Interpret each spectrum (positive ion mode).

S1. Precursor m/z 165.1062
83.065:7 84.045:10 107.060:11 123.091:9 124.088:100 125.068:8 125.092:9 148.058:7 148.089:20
Formula: undetermined. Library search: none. It comes off at 580 s.

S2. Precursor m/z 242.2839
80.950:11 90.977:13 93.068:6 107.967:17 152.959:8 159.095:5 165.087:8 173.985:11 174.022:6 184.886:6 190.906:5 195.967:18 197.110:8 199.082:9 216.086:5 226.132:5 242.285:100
Best ion formula, uncertain: C16H36N+. A better scan would help confirm this. It comes off at 581 s.

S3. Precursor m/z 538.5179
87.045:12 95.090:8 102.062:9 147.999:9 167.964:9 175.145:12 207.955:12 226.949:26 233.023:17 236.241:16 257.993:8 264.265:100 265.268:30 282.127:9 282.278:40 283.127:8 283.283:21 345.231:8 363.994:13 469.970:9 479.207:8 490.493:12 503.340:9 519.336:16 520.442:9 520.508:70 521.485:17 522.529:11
Ion formula C34H68NO3+; adduct and structure open. Some main peaks are unassigned, so the spectrum may be mixed. It comes off at 584 s.

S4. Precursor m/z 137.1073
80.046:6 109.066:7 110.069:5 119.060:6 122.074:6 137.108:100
Ion formula C8H13N2+; adduct and structure open. It comes off at 587 s.

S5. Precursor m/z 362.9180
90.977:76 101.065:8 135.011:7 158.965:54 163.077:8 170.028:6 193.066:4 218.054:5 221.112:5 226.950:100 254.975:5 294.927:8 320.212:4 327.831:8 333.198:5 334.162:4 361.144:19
Likely inorganic or metal-containing ion. It comes off at 591 s.

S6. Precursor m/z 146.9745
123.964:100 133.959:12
Likely inorganic or metal-containing ion. It comes off at 598 s.

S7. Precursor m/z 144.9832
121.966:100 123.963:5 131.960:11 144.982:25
Best ion formula, uncertain: C5H2N2NaS+. A better scan would help confirm this. Some main peaks are unassigned, so the spectrum may be mixed. It comes off at 609 s.

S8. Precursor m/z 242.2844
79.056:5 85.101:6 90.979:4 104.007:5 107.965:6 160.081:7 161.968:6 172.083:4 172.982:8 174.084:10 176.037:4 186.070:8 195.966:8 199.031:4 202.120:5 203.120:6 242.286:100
Best ion formula, uncertain: C16H36N+. It comes off at 610 s.

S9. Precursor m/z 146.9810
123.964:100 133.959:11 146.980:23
Likely inorganic or metal-containing ion. It comes off at 611 s.

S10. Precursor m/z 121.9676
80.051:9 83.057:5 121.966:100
Likely inorganic or metal-containing ion. A better scan would help confirm this. It comes off at 613 s.

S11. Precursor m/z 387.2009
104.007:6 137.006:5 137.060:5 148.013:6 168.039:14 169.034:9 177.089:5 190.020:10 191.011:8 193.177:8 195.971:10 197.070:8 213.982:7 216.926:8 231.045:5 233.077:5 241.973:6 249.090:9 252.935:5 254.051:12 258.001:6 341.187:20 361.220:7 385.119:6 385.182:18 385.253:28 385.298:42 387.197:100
Fragments with one fitting formula: 168.039 C6H6N3O3+. Formula: undetermined. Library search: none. It comes off at 615 s.

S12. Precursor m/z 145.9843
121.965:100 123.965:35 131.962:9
Likely inorganic or metal-containing ion. It comes off at 615 s.

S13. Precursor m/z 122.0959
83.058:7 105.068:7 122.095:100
Best ion formula, uncertain: C8H12N+. A better scan would help confirm this. It comes off at 617 s.

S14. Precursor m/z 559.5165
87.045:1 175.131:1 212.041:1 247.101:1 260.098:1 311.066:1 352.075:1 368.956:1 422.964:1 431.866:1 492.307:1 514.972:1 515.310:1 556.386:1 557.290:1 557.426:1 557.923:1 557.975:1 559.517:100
Best ion formula, uncertain: C34H68N2NaO2+. This ion alone may not settle the call. It comes off at 620 s.

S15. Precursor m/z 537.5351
190.023:4 281.295:17[C18H37N2+] 282.277:100[C18H36NO+] 283.280:18 299.305:22[C18H39N2O+] 537.538:51[C34H69N2O2+ precursor]
[M+H]+ of C34H68N2O2; a weak lead is N-[2-(hexadecanoylamino)ethyl]hexadecanamide, CCCCCCCCCCCCCCCC(=O)NCCNC(=O)CCCCCCCCCCCCCCC or something close to it. It comes off at 621 s.
Possible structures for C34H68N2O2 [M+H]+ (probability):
  N-[2-(hexadecanoylamino)ethyl]hexadecanamide, CCCCCCCCCCCCCCCC(=O)NCCNC(=O)CCCCCCCCCCCCCCC: 0.64
  something else: 0.36

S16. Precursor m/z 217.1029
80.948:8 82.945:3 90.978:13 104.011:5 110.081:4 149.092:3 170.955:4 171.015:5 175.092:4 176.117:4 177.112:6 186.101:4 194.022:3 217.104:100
Likely inorganic or metal-containing ion. A better scan would help confirm this. It comes off at 622 s.

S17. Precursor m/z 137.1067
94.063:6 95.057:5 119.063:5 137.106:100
Best ion formula, uncertain: C8H13N2+. A better scan would help confirm this. It comes off at 625 s.

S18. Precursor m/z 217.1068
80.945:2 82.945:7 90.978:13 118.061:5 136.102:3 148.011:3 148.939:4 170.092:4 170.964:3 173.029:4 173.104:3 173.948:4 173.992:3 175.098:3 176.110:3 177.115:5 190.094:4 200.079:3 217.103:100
Likely inorganic or metal-containing ion. A better scan would help confirm this. It comes off at 625 s.

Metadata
Sample origin: Homo sapiens
MS platform: impact
Material: feces
Extract: ethanol-water (9:1)
Clinical group: healthy
Time: day 12
Method: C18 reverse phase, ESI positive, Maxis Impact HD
Title: Malawi Legume Study
Keywords: Stool, metabolomics
Accession: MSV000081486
